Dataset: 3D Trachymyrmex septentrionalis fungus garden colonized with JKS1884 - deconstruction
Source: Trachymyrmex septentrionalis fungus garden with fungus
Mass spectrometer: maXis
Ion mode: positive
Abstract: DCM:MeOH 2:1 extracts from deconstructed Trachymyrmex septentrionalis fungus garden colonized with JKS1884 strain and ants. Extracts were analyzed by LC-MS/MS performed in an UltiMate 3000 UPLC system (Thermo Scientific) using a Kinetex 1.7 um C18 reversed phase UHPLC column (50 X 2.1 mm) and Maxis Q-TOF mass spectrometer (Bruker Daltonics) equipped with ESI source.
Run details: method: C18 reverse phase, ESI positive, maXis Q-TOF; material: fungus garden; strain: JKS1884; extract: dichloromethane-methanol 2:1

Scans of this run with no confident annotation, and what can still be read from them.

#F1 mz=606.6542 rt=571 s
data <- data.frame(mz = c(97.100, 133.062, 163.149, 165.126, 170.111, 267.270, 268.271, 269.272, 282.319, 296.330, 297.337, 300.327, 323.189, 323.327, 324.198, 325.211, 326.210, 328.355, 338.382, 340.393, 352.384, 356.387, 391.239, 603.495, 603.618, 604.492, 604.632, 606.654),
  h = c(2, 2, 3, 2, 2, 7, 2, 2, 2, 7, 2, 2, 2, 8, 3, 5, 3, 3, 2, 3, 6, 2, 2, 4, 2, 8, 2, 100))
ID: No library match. No formula scored well. Low-mass fragments fit 163.149 C12H19+.

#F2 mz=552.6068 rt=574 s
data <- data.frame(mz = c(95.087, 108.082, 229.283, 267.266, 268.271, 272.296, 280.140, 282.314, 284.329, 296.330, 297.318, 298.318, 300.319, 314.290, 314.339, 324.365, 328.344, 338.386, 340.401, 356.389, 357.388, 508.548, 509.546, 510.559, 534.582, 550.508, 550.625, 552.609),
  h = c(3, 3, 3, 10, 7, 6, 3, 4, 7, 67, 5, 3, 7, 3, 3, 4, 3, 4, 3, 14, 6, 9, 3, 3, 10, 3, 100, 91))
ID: Best ion formula, uncertain: C37H78NO+.

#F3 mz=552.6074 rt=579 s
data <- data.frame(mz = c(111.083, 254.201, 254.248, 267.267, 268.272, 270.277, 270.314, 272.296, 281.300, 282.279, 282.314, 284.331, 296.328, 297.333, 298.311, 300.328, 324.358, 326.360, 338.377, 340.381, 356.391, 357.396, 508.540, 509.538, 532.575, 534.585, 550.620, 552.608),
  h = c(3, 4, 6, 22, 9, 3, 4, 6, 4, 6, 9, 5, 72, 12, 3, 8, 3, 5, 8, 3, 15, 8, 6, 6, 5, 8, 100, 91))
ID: Best ion formula, uncertain: C37H78NO+. Some main peaks are unassigned, so the spectrum may be mixed.

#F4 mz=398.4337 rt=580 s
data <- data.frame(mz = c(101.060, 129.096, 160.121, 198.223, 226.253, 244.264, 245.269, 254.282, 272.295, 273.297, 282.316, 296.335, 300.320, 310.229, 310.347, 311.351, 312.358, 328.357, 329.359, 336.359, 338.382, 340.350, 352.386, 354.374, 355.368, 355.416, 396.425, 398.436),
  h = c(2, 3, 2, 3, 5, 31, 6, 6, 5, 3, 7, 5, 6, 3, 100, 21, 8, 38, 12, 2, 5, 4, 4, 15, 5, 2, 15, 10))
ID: Best ion formula, uncertain: C26H56NO+. This scan alone may not settle the call.
Peaks:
m/z 226.253 C15H32N+
m/z 244.264 C15H34NO+
m/z 272.295 C17H38NO+
m/z 282.316 C19H40N+
m/z 310.347 C21H44N+ (C5H12O lost)
m/z 328.357 C21H46NO+ (C5H10 lost)
m/z 354.374 C23H48NO+ (C3H8 lost)
m/z 398.436 C26H56NO+ precursor

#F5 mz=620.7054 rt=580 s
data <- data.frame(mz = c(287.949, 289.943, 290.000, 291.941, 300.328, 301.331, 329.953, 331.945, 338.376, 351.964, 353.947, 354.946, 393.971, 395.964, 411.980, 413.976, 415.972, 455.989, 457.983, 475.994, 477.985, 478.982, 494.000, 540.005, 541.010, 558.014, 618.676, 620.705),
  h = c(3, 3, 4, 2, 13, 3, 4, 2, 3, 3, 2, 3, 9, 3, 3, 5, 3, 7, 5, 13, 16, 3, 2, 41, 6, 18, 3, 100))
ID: Likely inorganic or metal-containing ion.

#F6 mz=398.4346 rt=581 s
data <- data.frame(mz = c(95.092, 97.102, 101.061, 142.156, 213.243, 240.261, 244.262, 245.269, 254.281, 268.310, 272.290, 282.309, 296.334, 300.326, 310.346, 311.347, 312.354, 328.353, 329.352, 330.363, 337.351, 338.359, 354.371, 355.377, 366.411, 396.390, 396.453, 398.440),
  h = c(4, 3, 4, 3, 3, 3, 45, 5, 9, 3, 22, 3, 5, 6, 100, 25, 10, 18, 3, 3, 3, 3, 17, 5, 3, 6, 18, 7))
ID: Best ion formula, uncertain: C26H56NO+. This scan alone may not settle the call.

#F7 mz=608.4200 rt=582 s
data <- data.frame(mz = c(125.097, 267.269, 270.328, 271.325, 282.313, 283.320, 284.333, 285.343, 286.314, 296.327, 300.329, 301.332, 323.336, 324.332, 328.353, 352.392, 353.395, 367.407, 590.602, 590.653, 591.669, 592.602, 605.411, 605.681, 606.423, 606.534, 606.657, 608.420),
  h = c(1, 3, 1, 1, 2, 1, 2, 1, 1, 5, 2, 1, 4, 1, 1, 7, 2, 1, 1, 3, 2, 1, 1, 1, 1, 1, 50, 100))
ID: Best ion formula, uncertain: C36H60NNaO3P+. Another ion of the same compound would help confirm this.

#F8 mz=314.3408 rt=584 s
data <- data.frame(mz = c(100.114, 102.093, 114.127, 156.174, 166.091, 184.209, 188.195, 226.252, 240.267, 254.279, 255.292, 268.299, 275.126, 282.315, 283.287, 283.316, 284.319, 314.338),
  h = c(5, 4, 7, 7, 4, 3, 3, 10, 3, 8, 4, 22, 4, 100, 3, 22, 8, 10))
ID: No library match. Formula candidates: C20H44NO+ (38% of fragment height). Top candidate: [M+H]+ of C20H43NO. Assuming C20H44NO+: assigned ions: 282.315 C19H40N+, 226.252 C15H32N+, 114.127 C7H16N+. Mass differences fit CH4O to 282.315, C2H6O to 268.299.

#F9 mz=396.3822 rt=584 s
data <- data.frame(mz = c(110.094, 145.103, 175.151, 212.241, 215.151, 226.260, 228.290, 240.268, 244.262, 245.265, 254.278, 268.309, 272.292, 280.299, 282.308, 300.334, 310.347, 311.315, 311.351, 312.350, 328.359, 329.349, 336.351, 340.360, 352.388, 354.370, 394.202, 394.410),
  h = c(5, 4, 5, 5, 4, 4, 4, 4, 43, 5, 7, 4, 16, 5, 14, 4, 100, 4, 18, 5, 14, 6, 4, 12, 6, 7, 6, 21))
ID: Best ion formula, uncertain: C25H50NO2+. This scan alone may not settle the call.

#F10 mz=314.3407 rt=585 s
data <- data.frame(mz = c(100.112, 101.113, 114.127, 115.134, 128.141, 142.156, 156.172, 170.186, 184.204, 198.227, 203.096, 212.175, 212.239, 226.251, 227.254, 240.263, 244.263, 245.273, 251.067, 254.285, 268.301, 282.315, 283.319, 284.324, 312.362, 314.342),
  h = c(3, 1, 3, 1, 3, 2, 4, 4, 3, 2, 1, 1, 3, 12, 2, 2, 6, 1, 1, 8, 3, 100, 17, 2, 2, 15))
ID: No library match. Formula candidates: C20H44NO+ (47% of fragment height). Top candidate: [M+H]+ of C20H43NO. Assuming C20H44NO+: peaks explained: 282.315 C19H40N+, 254.285 C17H36N+, 244.263 C15H34NO+. Mass differences fit CH4O to 282.315.

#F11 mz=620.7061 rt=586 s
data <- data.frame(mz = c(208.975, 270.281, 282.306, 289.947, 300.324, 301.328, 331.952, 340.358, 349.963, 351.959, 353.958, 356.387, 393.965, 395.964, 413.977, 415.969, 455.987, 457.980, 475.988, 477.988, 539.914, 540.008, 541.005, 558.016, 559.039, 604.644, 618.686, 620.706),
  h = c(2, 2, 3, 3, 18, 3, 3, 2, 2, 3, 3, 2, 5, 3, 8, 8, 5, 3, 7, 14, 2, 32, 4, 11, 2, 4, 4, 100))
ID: Likely inorganic or metal-containing ion. This scan alone may not settle the call.

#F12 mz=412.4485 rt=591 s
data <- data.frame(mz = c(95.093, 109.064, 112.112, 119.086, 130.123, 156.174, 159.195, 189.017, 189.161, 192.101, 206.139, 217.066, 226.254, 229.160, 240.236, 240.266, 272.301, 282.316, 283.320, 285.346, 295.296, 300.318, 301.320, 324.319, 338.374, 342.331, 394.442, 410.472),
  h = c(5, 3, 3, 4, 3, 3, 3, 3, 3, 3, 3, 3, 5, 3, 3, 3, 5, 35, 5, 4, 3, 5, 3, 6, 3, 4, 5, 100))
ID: Best ion formula, uncertain: C27H58NO+. This scan alone may not settle the call. Some main peaks are unassigned, so the spectrum may be mixed.

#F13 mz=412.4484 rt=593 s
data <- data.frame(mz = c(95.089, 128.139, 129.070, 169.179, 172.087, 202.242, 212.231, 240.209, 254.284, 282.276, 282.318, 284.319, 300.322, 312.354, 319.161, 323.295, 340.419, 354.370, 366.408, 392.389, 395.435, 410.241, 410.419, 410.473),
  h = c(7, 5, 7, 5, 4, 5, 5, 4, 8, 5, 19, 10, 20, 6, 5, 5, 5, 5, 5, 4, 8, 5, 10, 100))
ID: Best ion formula, uncertain: C27H58NO+. This scan alone may not settle the call. Some main peaks are unassigned, so the spectrum may be mixed.

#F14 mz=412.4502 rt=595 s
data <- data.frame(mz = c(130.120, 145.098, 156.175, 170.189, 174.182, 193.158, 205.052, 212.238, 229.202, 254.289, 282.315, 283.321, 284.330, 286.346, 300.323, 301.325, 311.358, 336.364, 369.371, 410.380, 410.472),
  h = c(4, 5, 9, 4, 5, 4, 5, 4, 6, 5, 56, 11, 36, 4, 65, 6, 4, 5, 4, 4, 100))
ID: Best ion formula, uncertain: C27H58NO+. This scan alone may not settle the call. Some main peaks are unassigned, so the spectrum may be mixed.

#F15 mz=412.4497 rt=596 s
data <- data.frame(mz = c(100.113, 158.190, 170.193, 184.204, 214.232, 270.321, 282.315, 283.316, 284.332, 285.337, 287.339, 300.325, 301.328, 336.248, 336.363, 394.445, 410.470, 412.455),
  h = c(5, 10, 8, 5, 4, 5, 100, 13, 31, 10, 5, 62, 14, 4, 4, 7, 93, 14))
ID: Likely formula C27H58NO ([M]+, ion C27H58NO+). This scan alone may not settle the call.
Peaks:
m/z 100.113 C6H14N+
m/z 158.190 C10H24N+
m/z 282.315 C19H40N+
m/z 284.332 C19H42N+
m/z 300.325 C19H42NO+
m/z 412.455 C27H58NO+ precursor

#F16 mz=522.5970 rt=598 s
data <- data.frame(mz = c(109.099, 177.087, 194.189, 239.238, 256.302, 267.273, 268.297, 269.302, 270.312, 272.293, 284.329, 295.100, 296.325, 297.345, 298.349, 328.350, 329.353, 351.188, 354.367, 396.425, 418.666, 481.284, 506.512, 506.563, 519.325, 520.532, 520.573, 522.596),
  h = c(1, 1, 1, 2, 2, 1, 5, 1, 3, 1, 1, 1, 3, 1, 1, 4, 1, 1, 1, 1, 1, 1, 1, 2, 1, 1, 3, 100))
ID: Best ion formula, uncertain: C36H76N+.

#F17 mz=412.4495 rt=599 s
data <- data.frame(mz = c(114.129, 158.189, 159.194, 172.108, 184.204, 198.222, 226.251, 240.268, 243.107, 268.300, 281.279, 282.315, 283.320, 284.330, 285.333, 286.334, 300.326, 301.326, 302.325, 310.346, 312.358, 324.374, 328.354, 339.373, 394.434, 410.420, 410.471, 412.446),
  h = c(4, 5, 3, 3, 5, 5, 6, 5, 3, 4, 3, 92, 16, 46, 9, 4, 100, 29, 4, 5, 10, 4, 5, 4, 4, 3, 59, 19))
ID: Likely formula C27H58NO ([M]+, ion C27H58NO+). This scan alone may not settle the call.
Peaks:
m/z 198.222 C13H28N+
m/z 240.268 C16H34N+
m/z 282.315 C19H40N+
m/z 300.326 C19H42NO+
m/z 310.346 C21H44N+

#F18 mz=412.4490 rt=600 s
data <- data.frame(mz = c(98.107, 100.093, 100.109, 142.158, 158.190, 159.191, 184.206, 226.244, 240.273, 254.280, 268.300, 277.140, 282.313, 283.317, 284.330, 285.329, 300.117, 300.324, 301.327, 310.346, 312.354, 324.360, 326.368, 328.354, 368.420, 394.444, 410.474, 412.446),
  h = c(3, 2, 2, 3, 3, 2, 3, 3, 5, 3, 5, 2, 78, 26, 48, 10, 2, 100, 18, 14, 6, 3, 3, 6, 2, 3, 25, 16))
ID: Best ion formula, uncertain: C27H58NO+. This scan alone may not settle the call.

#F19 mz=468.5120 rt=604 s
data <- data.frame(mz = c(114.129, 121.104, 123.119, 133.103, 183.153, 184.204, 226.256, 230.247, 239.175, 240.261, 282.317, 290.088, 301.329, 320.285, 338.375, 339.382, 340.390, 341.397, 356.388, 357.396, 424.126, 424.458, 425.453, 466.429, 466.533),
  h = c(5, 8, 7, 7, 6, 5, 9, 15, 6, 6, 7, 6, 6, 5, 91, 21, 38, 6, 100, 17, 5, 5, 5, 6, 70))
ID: Best ion formula, uncertain: C31H66NO+.
